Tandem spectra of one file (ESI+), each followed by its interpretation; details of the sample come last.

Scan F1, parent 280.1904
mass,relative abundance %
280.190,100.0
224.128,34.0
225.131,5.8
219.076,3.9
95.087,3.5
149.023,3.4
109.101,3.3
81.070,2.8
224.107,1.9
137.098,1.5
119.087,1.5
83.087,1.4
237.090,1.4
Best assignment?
Ion C16H26NO3+, likely [M+H]+ of C16H25NO3; structure open. tR 364 s.
Fragment ions: m/z 81.070 C6H9+; m/z 83.087 C6H11+; m/z 95.087 C7H11+; m/z 109.101 C8H13+; m/z 119.087 C9H11+; m/z 137.098 C9H13O+; m/z 149.023 C8H5O3+; m/z 224.128 C12H18NO3+ (loss of C4H8); m/z 280.190 C16H26NO3+ precursor

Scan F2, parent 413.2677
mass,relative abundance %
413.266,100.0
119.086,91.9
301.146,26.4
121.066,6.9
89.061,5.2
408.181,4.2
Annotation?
Ranked ion formulas (unconfirmed): C26H37O4+ (score 0.54, explains 91%). The first would be C26H36O4 as [M+H]+. Assuming C26H37O4+: peaks explained: 301.146 C18H21O4+, 121.066 C8H9O+, 119.086 C9H11+. tR 378 s.

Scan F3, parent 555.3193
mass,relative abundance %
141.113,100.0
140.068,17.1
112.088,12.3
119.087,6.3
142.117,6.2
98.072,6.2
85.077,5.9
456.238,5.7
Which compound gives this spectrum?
Fragments with one fitting formula: 119.087 C9H11+, 85.077 C4H9N2+. tR 321 s.

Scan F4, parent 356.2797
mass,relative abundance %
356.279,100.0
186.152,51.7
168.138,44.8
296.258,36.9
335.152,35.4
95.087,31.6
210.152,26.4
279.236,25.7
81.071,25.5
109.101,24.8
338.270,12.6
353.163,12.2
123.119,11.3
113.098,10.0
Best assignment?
The ion is C20H38NO4+. tR 343 s.
Fragment ions: m/z 81.071 C6H9+; m/z 95.087 C7H11+; m/z 109.101 C8H13+; m/z 113.098 C7H13O+; m/z 123.119 C9H15+; m/z 168.138 C10H18NO+; m/z 296.258 C18H34NO2+ (loss of C2H4O2); m/z 338.270 C20H36NO3+ (loss of H2O); m/z 356.279 C20H38NO4+ precursor

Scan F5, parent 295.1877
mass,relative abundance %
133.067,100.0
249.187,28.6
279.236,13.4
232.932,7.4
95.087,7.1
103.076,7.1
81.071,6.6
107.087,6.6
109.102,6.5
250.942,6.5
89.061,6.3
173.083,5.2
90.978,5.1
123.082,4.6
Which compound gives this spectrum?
Best ion formula, uncertain: C17H27O4+. Another ion of the same compound would help confirm this. tR 297 s.
Fragment ions: m/z 81.071 C6H9+; m/z 95.087 C7H11+; m/z 103.076 C5H11O2+; m/z 107.087 C8H11+; m/z 109.102 C8H13+; m/z 123.082 C8H11O+; m/z 133.067 C9H9O+; m/z 173.083 C8H13O4+; m/z 249.187 C16H25O2+ (loss of CH2O2)

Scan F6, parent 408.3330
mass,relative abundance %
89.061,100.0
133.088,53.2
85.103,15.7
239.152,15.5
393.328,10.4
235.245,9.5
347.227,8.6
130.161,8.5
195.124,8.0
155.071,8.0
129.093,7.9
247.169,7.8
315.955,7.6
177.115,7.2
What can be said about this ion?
Ranked ion formulas (unconfirmed): C21H46NO6+ (score 0.44, explains 65%). Fragments with one fitting formula: 130.161 C8H20N+, 89.061 C4H9O2+, 85.103 C6H13+. Possible markers: 89.061 (polyethylene glycol unit). tR 416 s.

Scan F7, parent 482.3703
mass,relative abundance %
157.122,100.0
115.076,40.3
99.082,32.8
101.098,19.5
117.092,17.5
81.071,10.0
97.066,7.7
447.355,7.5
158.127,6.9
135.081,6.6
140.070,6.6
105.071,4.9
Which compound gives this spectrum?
Ion C24H52NO8+, likely [M+NH4]+ of C24H48O8; structure open. tR 319 s.
Fragment ions: m/z 81.071 C6H9+; m/z 97.066 C6H9O+; m/z 99.082 C6H11O+; m/z 101.098 C6H13O+; m/z 105.071 C8H9+; m/z 115.076 C6H11O2+; m/z 117.092 C6H13O2+; m/z 135.081 C9H11O+; m/z 157.122 C9H17O2+
Ranked candidates for C24H48O8 [M+NH4]+: C=CCOCC(C)OCC(C)OCC(C)OCC(C)OCC(C)OCC(C)OCC(C)O (in silico) 0.18; C=CCOC(C)COC(C)COC(C)COC(C)COC(C)COC(C)COC(C)CO (in silico) 0.03; not listed 0.79

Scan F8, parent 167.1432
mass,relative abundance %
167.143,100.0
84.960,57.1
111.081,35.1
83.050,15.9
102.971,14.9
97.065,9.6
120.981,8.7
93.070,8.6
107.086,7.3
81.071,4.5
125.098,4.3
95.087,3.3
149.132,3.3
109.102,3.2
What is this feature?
The ion is C11H19O+. tR 301 s.

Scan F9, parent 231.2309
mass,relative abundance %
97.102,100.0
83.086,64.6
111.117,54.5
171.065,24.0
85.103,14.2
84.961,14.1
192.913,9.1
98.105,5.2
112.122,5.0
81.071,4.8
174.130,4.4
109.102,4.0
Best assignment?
Ion C14H31O2+, likely [M+H]+ of C14H30O2; structure open. This scan alone may not settle the call. tR 376 s.
Fragment ions: m/z 81.071 C6H9+; m/z 83.086 C6H11+; m/z 85.103 C6H13+; m/z 97.102 C7H13+; m/z 109.102 C8H13+; m/z 111.117 C8H15+

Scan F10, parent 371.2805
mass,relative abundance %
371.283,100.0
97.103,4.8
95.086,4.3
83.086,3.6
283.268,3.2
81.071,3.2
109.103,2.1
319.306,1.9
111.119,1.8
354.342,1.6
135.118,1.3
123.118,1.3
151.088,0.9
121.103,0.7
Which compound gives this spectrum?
Best ion formula, uncertain: C21H39O5+. tR 390 s.
Fragment ions: m/z 81.071 C6H9+; m/z 83.086 C6H11+; m/z 95.086 C7H11+; m/z 97.103 C7H13+; m/z 109.103 C8H13+; m/z 111.119 C8H15+; m/z 121.103 C9H13+; m/z 123.118 C9H15+; m/z 135.118 C10H15+; m/z 371.283 C21H39O5+ precursor

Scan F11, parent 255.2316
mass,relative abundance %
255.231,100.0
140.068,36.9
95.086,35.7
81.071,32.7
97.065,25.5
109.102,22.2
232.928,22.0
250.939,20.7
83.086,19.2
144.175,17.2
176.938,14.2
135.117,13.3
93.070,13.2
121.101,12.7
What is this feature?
The ion is C16H31O2+. tR 291 s.
Fragment ions: m/z 81.071 C6H9+; m/z 83.086 C6H11+; m/z 93.070 C7H9+; m/z 95.086 C7H11+; m/z 97.065 C6H9O+; m/z 109.102 C8H13+; m/z 121.101 C9H13+; m/z 135.117 C10H15+; m/z 255.231 C16H31O2+ precursor

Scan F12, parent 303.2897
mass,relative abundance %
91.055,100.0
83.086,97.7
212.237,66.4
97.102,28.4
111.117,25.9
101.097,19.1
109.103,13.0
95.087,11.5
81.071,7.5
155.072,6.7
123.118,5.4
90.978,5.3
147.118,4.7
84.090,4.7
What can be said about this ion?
Fragments with one fitting formula: 97.102 C7H13+, 95.087 C7H11+, 91.055 C7H7+, 83.086 C6H11+, 81.071 C6H9+. Possible markers: 91.055 (benzyl or tropylium). tR 355 s.

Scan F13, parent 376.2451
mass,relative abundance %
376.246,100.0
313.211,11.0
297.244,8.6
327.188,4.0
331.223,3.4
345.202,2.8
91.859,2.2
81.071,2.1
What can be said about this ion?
The ion is C20H35NNaO4+. Another ion of the same compound would help confirm this. tR 374 s.

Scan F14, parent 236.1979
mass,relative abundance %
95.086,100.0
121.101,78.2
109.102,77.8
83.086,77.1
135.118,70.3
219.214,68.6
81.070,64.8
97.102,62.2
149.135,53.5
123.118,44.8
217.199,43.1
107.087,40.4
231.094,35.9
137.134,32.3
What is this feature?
Fragments with one fitting formula: 97.102 C7H13+, 83.086 C6H11+. tR 388 s.

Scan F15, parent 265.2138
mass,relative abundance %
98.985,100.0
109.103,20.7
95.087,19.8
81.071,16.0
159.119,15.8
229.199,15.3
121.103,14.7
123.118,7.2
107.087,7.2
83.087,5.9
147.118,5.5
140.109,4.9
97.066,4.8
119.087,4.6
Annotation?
The ion is C17H29O2+. Some main peaks are unassigned, so the spectrum may be mixed. tR 357 s.

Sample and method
Organism or sample type: Homo sapiens
Instrument: Q Exactive
Study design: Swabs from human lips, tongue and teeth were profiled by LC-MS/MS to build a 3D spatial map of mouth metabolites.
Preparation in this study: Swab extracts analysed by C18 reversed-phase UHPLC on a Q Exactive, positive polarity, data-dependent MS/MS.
Method: C18 RP-UHPLC, Q Exactive, positive mode
Material: mouth swab
Project: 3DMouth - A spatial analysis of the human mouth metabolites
Tags: Human, Swab, Mouth, Teeth
